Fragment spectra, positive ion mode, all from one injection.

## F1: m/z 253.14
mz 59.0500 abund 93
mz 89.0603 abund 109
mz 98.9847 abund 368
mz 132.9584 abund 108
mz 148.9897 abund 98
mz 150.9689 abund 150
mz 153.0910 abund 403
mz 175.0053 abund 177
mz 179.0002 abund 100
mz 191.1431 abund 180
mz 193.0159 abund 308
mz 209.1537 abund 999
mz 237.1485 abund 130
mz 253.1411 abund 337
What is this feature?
Low-mass fragments fit 89.0603 C4H9O2+, 59.0500 C3H7O+. tR 4.3 min.

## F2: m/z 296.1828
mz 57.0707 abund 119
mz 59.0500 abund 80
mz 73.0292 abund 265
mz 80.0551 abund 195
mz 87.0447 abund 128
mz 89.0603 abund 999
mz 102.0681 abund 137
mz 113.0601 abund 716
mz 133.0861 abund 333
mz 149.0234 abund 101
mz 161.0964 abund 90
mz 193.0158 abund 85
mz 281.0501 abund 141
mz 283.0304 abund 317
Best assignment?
Low-mass fragments fit 113.0601 C6H9O2+, 89.0603 C4H9O2+, 87.0447 C4H7O2+, 73.0292 C3H5O2+, 59.0500 C3H7O+, 57.0707 C4H9+. tR 4.5 min.

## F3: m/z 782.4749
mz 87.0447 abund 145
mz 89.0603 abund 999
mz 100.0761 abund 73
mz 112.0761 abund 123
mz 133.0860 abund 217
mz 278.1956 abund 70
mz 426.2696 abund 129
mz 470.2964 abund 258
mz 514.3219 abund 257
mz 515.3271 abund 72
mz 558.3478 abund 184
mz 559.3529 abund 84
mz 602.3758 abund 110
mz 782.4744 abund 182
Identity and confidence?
Low-mass fragments fit 112.0761 C6H10NO+, 100.0761 C5H10NO+, 89.0603 C4H9O2+, 87.0447 C4H7O2+. tR 4.3 min.

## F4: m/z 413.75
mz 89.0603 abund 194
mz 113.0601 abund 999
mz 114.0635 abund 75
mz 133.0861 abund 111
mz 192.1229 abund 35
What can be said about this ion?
Low-mass fragments fit 113.0601 C6H9O2+, 89.0603 C4H9O2+. tR 4.5 min.

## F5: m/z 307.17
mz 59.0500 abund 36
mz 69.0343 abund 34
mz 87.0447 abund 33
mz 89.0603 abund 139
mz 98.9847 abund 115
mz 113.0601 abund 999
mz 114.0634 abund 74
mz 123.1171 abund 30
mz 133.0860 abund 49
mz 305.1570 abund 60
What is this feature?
Low-mass fragments fit 113.0601 C6H9O2+, 89.0603 C4H9O2+. tR 4.3 min.

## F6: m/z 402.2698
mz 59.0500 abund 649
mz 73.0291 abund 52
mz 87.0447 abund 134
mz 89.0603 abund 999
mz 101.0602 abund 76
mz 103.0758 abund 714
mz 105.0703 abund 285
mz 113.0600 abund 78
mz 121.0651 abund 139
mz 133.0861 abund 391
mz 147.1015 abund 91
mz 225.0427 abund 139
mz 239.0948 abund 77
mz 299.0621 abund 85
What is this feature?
Low-mass fragments fit 121.0651 C8H9O+, 113.0600 C6H9O2+, 105.0703 C8H9+, 103.0758 C5H11O2+, 101.0602 C5H9O2+, 89.0603 C4H9O2+, 87.0447 C4H7O2+, 73.0291 C3H5O2+, 59.0500 C3H7O+. tR 4.5 min.

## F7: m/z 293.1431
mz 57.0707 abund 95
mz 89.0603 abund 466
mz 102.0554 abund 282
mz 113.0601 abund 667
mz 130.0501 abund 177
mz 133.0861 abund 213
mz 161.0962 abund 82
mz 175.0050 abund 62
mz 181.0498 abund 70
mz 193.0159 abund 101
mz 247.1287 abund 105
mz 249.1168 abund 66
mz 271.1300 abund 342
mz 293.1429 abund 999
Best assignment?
Low-mass fragments fit 113.0601 C6H9O2+, 89.0603 C4H9O2+, 57.0707 C4H9+. tR 4.4 min.

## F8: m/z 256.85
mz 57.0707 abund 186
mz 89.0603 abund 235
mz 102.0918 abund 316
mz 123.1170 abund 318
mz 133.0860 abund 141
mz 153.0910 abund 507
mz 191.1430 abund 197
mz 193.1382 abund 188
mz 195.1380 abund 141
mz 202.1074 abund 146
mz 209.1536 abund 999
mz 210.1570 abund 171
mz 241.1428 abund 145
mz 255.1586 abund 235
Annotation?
Unknown. tR 4.3 min.

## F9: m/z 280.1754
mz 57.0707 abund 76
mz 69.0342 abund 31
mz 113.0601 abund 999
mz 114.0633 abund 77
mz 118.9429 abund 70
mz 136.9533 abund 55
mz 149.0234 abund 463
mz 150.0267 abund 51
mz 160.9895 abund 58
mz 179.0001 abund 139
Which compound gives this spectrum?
Low-mass fragments fit 57.0707 C4H9+. tR 4.4 min.

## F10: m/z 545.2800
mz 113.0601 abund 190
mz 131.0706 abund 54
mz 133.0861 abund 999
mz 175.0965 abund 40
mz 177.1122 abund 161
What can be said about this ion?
Low-mass fragments fit 131.0706 C6H11O3+, 113.0601 C6H9O2+. tR 4.4 min.

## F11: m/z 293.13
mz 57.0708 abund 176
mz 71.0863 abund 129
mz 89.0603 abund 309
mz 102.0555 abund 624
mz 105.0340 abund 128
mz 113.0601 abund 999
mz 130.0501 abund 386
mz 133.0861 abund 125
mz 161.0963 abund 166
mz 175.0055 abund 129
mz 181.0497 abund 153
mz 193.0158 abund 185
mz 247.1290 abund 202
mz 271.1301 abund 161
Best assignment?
Low-mass fragments fit 130.0501 C5H8NO3+, 113.0601 C6H9O2+, 102.0555 C4H8NO2+, 89.0603 C4H9O2+, 71.0863 C5H11+, 57.0708 C4H9+. tR 4.3 min.

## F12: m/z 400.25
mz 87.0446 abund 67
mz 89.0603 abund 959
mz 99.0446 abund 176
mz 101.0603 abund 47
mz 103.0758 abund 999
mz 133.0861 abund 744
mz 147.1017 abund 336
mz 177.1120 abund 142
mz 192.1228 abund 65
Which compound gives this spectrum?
Low-mass fragments fit 103.0758 C5H11O2+, 99.0446 C5H7O2+, 89.0603 C4H9O2+, 87.0446 C4H7O2+. tR 4.3 min.

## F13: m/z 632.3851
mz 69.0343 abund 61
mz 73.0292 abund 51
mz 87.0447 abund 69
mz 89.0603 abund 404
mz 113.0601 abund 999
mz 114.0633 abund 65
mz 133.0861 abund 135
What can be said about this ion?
Low-mass fragments fit 113.0601 C6H9O2+, 89.0603 C4H9O2+, 87.0447 C4H7O2+, 73.0292 C3H5O2+, 69.0343 C4H5O+. tR 4.5 min.

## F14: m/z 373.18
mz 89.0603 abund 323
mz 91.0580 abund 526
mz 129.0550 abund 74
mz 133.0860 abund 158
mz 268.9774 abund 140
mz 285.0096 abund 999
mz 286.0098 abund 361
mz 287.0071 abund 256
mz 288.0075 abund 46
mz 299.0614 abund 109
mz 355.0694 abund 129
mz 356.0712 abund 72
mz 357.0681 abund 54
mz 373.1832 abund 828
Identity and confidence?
Low-mass fragments fit 129.0550 C6H9O3+, 89.0603 C4H9O2+. tR 4.3 min.

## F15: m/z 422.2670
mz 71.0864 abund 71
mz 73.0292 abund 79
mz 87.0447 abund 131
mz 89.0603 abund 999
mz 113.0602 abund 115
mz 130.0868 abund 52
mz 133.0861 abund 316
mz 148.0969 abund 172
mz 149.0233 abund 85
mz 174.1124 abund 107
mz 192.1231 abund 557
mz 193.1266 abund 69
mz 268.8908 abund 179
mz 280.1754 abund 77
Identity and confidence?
Low-mass fragments fit 130.0868 C6H12NO2+, 113.0602 C6H9O2+, 89.0603 C4H9O2+, 87.0447 C4H7O2+, 73.0292 C3H5O2+, 71.0864 C5H11+. tR 4.5 min.

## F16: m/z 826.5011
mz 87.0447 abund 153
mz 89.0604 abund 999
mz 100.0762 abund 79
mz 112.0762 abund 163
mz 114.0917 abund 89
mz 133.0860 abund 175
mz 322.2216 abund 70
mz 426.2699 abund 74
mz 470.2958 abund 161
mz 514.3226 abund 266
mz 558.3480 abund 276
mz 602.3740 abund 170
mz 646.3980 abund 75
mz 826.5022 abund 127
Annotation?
Low-mass fragments fit 114.0917 C6H12NO+, 112.0762 C6H10NO+, 100.0762 C5H10NO+, 89.0604 C4H9O2+, 87.0447 C4H7O2+. tR 4.5 min.

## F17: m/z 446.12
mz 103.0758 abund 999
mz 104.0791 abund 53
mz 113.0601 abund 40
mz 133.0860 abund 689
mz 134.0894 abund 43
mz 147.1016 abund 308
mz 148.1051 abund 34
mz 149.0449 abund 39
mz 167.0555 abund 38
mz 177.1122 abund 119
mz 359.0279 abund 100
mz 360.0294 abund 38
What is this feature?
Low-mass fragments fit 103.0758 C5H11O2+. tR 4.3 min.

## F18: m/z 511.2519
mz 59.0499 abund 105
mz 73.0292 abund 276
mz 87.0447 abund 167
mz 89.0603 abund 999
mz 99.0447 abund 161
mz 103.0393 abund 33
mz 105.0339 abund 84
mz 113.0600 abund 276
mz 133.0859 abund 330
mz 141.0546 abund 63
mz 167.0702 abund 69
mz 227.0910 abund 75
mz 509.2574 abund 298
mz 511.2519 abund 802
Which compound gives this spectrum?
Low-mass fragments fit 113.0600 C6H9O2+, 99.0447 C5H7O2+, 89.0603 C4H9O2+, 87.0447 C4H7O2+, 73.0292 C3H5O2+, 59.0499 C3H7O+. tR 4.5 min.

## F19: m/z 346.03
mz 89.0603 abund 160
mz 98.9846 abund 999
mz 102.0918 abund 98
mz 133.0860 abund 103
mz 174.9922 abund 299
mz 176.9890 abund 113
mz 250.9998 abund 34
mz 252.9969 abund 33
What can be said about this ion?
Low-mass fragments fit 102.0918 C5H12NO+, 89.0603 C4H9O2+. tR 4.3 min.

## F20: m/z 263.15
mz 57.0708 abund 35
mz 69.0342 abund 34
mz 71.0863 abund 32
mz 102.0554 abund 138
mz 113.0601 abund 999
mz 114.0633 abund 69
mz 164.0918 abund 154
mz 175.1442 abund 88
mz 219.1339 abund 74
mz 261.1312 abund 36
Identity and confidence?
Low-mass fragments fit 113.0601 C6H9O2+, 102.0554 C4H8NO2+. tR 4.3 min.

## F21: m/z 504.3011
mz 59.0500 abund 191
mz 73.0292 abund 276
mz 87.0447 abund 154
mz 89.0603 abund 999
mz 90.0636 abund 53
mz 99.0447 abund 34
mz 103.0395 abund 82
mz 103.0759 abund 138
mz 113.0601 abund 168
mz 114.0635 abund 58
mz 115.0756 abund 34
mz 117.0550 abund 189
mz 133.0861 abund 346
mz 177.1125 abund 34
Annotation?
Low-mass fragments fit 117.0550 C5H9O3+, 113.0601 C6H9O2+, 103.0759 C5H11O2+, 103.0395 C4H7O3+, 89.0603 C4H9O2+, 87.0447 C4H7O2+, 73.0292 C3H5O2+, 59.0500 C3H7O+. tR 4.5 min.

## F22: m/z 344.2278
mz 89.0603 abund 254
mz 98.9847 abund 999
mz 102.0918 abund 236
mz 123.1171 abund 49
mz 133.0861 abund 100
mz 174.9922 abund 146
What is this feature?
Low-mass fragments fit 102.0918 C5H12NO+, 89.0603 C4H9O2+. tR 4.5 min.

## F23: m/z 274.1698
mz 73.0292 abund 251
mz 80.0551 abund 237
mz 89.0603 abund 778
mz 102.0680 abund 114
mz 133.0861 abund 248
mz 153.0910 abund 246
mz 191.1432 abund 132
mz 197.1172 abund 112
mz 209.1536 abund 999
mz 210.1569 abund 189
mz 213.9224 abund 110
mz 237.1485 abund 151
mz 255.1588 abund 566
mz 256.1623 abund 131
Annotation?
Low-mass fragments fit 73.0292 C3H5O2+. tR 4.4 min.

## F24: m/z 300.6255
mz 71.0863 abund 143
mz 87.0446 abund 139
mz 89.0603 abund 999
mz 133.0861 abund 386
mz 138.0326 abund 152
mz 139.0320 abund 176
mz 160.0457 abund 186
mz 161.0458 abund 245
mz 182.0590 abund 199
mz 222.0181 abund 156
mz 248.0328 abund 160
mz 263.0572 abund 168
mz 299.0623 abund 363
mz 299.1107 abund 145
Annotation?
Low-mass fragments fit 89.0603 C4H9O2+, 87.0446 C4H7O2+, 71.0863 C5H11+. tR 4.5 min.

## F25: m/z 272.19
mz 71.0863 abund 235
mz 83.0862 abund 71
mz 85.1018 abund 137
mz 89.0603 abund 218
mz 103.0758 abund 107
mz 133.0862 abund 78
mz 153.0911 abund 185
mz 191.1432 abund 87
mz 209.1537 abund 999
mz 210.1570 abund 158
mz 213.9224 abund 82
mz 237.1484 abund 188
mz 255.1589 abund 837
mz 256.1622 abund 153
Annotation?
Low-mass fragments fit 85.1018 C6H13+, 83.0862 C6H11+, 71.0863 C5H11+. tR 4.3 min.

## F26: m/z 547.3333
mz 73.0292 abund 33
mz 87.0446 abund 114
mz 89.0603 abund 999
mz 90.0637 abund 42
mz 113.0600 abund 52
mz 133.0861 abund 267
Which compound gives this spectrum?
Low-mass fragments fit 113.0600 C6H9O2+, 89.0603 C4H9O2+, 87.0446 C4H7O2+. tR 4.5 min.

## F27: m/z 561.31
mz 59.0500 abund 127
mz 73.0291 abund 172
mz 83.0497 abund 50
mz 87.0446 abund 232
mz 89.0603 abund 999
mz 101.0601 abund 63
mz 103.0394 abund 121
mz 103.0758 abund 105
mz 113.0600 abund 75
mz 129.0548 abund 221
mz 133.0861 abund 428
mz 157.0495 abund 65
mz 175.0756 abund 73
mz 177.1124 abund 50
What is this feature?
Low-mass fragments fit 113.0600 C6H9O2+, 103.0758 C5H11O2+, 103.0394 C4H7O3+, 101.0601 C5H9O2+, 89.0603 C4H9O2+, 87.0446 C4H7O2+, 83.0497 C5H7O+, 73.0291 C3H5O2+, 59.0500 C3H7O+. tR 4.3 min.

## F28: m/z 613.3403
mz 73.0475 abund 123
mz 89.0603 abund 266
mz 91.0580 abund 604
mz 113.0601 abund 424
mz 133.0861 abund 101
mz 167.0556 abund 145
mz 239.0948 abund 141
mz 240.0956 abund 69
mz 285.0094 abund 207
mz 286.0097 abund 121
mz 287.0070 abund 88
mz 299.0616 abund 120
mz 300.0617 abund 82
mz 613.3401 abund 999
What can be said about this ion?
Low-mass fragments fit 113.0601 C6H9O2+, 89.0603 C4H9O2+. tR 4.4 min.

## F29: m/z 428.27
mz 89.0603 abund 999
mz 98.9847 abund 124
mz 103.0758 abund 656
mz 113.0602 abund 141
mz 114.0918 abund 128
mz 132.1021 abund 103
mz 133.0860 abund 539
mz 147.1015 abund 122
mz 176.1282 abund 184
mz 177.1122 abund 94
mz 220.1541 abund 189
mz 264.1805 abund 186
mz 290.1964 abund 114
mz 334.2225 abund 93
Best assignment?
Low-mass fragments fit 114.0918 C6H12NO+, 113.0602 C6H9O2+, 103.0758 C5H11O2+, 89.0603 C4H9O2+. tR 4.4 min.

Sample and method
Organism: Theonella swinhoei
Mass spectrometer: Q Exactive
Preparation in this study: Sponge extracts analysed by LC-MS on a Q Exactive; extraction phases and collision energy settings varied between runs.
Study: Theonella swinhoei (white chemotype)
MassIVE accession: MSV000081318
